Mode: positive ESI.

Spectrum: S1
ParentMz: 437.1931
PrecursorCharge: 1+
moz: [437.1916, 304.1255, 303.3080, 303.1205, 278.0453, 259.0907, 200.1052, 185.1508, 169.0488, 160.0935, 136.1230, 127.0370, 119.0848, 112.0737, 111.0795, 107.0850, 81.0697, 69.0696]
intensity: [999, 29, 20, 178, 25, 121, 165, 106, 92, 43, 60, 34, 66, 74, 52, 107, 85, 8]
label: ["C24H30NaO6+ (precursor)", null, null, null, null, null, null, null, "C8H9O4+", null, null, "C4H8NaO3+", "C9H11+", null, "C7H11O+", "C8H11+", "C6H9+", "C5H9+"]
Assignment: Best ion formula, uncertain: C24H30NaO6+. This scan alone may not settle the call. (p = 0.79). RT 460 s.

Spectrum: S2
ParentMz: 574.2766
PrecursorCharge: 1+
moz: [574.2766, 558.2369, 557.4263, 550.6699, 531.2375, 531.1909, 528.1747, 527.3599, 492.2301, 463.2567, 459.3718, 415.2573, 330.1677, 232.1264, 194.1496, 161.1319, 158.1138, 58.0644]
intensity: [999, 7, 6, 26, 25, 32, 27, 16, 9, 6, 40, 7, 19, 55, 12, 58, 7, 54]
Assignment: Small ions: 161.1319 C12H17+, 58.0644 C3H8N+. Formula: undetermined. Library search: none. RT 456 s.

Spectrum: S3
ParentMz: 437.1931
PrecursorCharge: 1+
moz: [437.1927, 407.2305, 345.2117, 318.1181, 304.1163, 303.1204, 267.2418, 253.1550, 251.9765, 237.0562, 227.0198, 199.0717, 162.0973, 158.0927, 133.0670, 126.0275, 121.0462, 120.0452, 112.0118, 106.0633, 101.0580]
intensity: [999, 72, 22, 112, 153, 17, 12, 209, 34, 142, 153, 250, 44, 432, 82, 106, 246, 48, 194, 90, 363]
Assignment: Best ion formula, uncertain: C24H30NaO6+. This scan alone may not settle the call. RT 462 s.

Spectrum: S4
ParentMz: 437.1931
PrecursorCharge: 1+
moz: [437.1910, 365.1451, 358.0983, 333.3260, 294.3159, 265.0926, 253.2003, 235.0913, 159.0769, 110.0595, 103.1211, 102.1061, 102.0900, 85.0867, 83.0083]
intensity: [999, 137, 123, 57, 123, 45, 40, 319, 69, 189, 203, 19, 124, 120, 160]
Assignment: Best ion formula, uncertain: C24H30NaO6+. This scan alone may not settle the call. Some main peaks are unassigned, so the spectrum may be mixed. RT 453 s.

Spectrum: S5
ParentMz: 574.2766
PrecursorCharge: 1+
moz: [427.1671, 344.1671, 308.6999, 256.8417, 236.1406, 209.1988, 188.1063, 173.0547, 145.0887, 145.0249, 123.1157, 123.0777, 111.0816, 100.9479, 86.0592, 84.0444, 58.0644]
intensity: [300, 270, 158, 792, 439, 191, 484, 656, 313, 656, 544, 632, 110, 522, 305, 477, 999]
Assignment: Small ions: 173.0547 C6H9N2O4+, 86.0592 C4H8NO+, 84.0444 C4H6NO+, 58.0644 C3H8N+. Formula: undetermined. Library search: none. RT 456 s.

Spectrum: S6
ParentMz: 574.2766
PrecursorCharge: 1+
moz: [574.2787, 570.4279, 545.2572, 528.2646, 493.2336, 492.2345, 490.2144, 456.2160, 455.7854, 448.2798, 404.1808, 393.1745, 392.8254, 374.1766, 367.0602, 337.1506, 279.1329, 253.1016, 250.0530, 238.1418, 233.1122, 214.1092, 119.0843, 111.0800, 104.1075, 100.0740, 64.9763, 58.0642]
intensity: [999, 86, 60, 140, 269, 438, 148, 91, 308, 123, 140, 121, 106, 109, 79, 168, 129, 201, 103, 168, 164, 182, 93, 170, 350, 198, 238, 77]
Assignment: Small ions: 104.1075 C5H14NO+, 58.0642 C3H8N+. Formula: undetermined. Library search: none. RT 456 s.

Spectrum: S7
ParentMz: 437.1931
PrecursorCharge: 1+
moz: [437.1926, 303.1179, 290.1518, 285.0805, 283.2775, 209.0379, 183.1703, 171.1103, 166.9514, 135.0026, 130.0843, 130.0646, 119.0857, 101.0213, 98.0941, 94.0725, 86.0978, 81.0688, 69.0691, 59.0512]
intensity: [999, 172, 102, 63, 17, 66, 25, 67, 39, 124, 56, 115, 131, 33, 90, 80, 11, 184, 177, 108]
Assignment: Best ion formula, uncertain: C24H30NaO6+. This scan alone may not settle the call. RT 455 s.

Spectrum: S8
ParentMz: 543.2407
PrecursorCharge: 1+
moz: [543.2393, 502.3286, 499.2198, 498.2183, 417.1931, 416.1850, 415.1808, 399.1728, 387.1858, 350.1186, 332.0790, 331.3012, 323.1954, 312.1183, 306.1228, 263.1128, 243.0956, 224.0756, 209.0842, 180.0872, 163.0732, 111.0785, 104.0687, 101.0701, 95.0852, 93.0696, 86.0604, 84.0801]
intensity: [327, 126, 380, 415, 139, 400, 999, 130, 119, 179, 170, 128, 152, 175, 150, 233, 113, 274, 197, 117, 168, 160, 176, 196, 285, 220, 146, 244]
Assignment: Precursor loses CH3NO to 498.2183. Small ions: 101.0701 C4H9N2O+, 95.0852 C7H11+, 93.0696 C7H9+, 86.0604 C4H8NO+, 84.0801 C5H10N+. Formula: undetermined. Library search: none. RT 454 s.

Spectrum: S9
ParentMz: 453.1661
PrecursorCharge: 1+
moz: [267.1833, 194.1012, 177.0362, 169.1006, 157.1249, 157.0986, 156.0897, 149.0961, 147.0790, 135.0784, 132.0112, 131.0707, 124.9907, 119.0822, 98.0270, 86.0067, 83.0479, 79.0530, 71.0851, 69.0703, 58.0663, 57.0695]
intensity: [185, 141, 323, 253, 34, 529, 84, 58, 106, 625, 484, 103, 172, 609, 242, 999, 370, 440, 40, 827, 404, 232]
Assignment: Small ions: 169.1006 C13H13+, 149.0961 C10H13O+, 131.0707 C6H11O3+, 69.0703 C5H9+, 57.0695 C4H9+. Formula: undetermined. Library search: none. RT 458 s.

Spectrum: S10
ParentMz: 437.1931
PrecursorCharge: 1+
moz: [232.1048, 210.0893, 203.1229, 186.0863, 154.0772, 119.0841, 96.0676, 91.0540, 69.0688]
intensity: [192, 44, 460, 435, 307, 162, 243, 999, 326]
label: [null, null, null, null, "C12H10+•", null, null, "C7H7+", "C5H9+"]
Assignment: Tentatively Dimethyldibenzylidene sorbitol, Cc1ccc(C2OC3COC(c4ccc(C)c(C)c4)OC3C(C(O)CO)O2)cc1C or a related isomer (C24H30O6, [M+Na]+). This scan alone may not settle the call. (p = 0.52). RT 454 s.
Ranked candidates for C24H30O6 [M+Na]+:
Dimethyldibenzylidene sorbitol, Cc1ccc(C2OC3COC(c4ccc(C)c(C)c4)OC3C(C(O)CO)O2)cc1C, p=0.19
CCc1ccc(C2OC3COC(c4ccc(CC)cc4)OC3C(C(O)CO)O2)cc1, p=0.13
other, p=0.68

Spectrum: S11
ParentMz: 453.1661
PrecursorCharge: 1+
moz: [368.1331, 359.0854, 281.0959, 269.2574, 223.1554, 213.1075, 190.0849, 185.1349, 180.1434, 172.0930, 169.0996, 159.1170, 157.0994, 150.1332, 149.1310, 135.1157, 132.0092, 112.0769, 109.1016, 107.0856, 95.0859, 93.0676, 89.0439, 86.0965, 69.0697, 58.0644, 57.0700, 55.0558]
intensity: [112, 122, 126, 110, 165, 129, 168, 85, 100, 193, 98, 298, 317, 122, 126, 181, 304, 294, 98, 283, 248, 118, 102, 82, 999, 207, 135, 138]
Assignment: Small ions: 159.1170 C12H15+, 109.1016 C8H13+, 107.0856 C8H11+, 95.0859 C7H11+, 86.0965 C5H12N+, 69.0697 C5H9+, 58.0644 C3H8N+, 57.0700 C4H9+. Formula: undetermined. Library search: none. RT 461 s.

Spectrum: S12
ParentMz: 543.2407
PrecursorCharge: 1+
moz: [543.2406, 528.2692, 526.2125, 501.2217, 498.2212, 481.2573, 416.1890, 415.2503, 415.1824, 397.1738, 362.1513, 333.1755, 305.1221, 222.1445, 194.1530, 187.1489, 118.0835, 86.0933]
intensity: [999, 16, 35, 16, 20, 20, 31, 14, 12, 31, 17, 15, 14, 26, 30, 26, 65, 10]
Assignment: Precursor loses NH3 to 526.2125, CH3NO to 498.2212. Formula: undetermined. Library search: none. RT 453 s.

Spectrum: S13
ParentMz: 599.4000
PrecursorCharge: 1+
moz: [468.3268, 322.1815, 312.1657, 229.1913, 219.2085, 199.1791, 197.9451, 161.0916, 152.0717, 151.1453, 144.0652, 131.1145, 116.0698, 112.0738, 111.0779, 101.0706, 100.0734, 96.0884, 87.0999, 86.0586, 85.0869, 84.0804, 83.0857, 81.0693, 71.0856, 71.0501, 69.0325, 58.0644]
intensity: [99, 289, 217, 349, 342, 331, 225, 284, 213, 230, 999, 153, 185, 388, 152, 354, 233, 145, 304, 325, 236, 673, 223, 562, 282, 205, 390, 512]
label: ["C21H46N3O8+", "C21H24NO2+", "C12H26NO8+", "C12H25N2O2+", null, "C11H23N2O+", null, "C6H13N2O3+", null, null, "C6H10NO3+", null, "C5H10NO2+", null, null, "C4H9N2O+", null, null, null, null, null, "C5H10N+", "C6H11+", "C6H9+", "C5H11+", "C4H7O+", "C4H5O+", "C3H8N+"]
Assignment: Best ion formula, uncertain: C30H55N4O8+. This scan alone may not settle the call. (p = 0.72). RT 452 s.

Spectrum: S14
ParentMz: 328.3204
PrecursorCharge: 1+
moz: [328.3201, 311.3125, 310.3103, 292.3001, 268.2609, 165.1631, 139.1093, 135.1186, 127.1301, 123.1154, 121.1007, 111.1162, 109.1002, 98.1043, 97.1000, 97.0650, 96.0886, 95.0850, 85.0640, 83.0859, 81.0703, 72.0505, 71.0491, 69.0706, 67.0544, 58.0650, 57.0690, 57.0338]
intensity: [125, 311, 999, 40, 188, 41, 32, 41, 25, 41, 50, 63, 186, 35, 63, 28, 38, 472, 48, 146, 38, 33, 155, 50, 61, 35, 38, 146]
label: ["C20H42NO2+ (precursor)", null, "C20H40NO+ (H2O lost)", null, null, "C12H21+", null, null, null, null, "C9H13+", "C8H15+", "C8H13+", null, null, null, null, "C7H11+", "C5H9O+", "C6H11+", null, null, "C4H7O+", "C5H9+", "C5H7+", null, null, "C3H5O+"]
Assignment: Ion C20H42NO2+, likely [M+H]+ of C20H41NO2; structure open. (p = 0.83). RT 455 s.

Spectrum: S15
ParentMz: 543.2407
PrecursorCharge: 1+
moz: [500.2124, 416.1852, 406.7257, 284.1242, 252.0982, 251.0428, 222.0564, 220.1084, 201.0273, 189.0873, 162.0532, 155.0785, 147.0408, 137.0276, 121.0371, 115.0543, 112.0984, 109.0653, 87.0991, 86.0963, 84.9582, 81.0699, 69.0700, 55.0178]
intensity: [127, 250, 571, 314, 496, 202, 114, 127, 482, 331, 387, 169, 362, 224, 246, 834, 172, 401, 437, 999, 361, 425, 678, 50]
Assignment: Small ions: 115.0543 C9H7+, 109.0653 C7H9O+, 86.0963 C5H12N+, 81.0699 C6H9+, 69.0700 C5H9+, 55.0178 C3H3O+. Formula: undetermined. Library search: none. RT 453 s.

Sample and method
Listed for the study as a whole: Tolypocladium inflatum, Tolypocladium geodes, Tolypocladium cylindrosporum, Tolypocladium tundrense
MS platform: 6545 Q-TOF LC/MS
Preparation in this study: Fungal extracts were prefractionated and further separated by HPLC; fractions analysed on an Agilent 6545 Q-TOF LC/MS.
Study design: Prefractions and HPLC fractions from four Tolypocladium fungal species were analysed by LC-MS and molecular networking to find peptaibols and related peptides such as tolypocladamide. The runs include methanol blanks and successive fractionation steps of T. inflatum.
Title: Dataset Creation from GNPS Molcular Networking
